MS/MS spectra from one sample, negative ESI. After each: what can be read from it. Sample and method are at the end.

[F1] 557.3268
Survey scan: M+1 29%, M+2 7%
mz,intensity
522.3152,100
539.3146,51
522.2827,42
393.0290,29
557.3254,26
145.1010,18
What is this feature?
Neutral losses: H2O to 539.3146. Candidate ion formulas, none certain: C24H49N2O12- 0.23. Retention 371 s. Collision energy 30.

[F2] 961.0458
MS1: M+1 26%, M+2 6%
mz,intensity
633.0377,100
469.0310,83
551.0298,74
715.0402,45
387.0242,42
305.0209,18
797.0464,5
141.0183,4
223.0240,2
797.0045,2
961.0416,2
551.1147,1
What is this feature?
Likely salt cluster ion: C24H36O24Na11-. (p = 0.71). Retention 360 s. Collision energy 30.

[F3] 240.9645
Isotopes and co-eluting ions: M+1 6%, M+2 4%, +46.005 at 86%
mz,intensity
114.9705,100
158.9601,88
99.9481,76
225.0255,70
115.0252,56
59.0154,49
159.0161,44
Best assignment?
Likely iron adduct ion: FeC4H9O8-. (p = 0.50). Retention 372 s. Collision energy 30.

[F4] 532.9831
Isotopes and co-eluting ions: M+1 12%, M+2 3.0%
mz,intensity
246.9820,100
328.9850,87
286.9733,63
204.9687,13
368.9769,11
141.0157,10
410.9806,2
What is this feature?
Reads as inorganic or metal-containing ion. (p = 0.80). Retention 359 s. Collision energy 30.

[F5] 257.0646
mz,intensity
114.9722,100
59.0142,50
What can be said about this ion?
Tentative composition C11H13O7-. Much of the strong signal is not assigned to this ion. Retention 338 s. Collision energy 30.

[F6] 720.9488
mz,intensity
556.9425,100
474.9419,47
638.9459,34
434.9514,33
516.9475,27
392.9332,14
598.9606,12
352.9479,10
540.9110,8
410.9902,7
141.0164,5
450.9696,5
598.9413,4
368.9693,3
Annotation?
Likely salt cluster ion: C14H25O19PNa5K2-. (p = 0.93). Retention 363 s. Collision energy 30.

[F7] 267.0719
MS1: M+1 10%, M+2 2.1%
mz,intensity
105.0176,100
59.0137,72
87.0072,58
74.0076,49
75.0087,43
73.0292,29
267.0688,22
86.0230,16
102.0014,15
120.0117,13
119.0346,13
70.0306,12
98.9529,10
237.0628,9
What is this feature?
Tentative composition C9H15O9-. Another ion of the same compound would help confirm this. Much of the strong signal is not assigned to this ion. Retention 380 s. Collision energy 30.

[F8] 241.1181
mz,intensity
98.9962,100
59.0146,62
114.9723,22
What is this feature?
Tentative composition C11H17N2O4-. Another ion of the same compound would help confirm this. (p = 0.66) The spectrum may be mixed. Retention 339 s. Collision energy 30.

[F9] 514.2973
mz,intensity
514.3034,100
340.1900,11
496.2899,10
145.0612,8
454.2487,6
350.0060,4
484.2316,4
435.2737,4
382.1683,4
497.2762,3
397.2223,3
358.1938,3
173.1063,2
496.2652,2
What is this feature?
Neutral losses: H2O to 496.2899. By mass alone: 145.0612 C5H9N2O3-. Retention 381 s. Collision energy 30.

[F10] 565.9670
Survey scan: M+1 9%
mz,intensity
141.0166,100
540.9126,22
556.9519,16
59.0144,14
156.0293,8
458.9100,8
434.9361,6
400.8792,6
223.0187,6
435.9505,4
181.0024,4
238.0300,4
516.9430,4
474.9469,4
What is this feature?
By mass alone: 59.0144 C2H3O2-. Candidate ion formulas, none certain: C12H14N3O19P2- 0.16. Retention 363 s. Collision energy 30.

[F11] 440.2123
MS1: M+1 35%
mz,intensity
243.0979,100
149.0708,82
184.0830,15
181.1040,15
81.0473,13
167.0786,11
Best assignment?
By mass alone: 81.0473 C4H5N2-. Candidate ion formulas, none certain: C23H30N5O2S- 0.16. Retention 348 s. Collision energy 30.

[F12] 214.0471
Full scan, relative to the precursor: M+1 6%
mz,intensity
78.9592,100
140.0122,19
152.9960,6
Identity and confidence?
The ion is C5H13NO6P-. Likely class: Glycerophospholipids. (p = 1.00). Retention 381 s. Collision energy 30.

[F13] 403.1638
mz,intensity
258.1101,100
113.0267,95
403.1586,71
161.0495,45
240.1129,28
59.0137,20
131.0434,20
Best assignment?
By mass alone: 59.0137 C2H3O2-. Candidate ion formulas, none certain: C22H22F3N2O2- 0.08. Retention 376 s. Collision energy 30.

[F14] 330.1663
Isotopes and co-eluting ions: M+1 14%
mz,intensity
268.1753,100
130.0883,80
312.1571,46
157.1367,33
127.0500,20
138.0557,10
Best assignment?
Neutral losses: H2O to 312.1571. Tentative composition C14H24N3O6-. (p = 0.51). Retention 347 s. Collision energy 30.
Structure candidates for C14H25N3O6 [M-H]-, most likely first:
- Glu-Ala-Leu, CC(C)CC(NC(=O)C(C)NC(=O)C(N)CCC(=O)O)C(=O)O 34%
- Ala-Glu-Ile, CCC(C)C(NC(=O)C(CCC(=O)O)NC(=O)C(C)N)C(=O)O 3%
- none of these 63%

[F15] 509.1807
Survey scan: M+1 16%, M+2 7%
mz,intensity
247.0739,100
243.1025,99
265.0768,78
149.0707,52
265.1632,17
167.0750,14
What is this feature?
Candidate ion formulas, none certain: C20H33N2O11S- 0.24. Retention 349 s. Collision energy 30.

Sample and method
MS platform: ABI Sciex 6600 TripleTOF
Preparation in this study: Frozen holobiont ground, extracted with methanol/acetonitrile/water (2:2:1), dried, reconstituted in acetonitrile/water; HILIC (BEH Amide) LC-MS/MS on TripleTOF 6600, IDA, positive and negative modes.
Run details: run type: pooled QC; method: HILIC, negative mode; sample source: holobiont; chromatography: HILIC; ACQUITY UPLC BEH Amide (100 x 2.1mm,1.7um); material: Holobiont
Dataset: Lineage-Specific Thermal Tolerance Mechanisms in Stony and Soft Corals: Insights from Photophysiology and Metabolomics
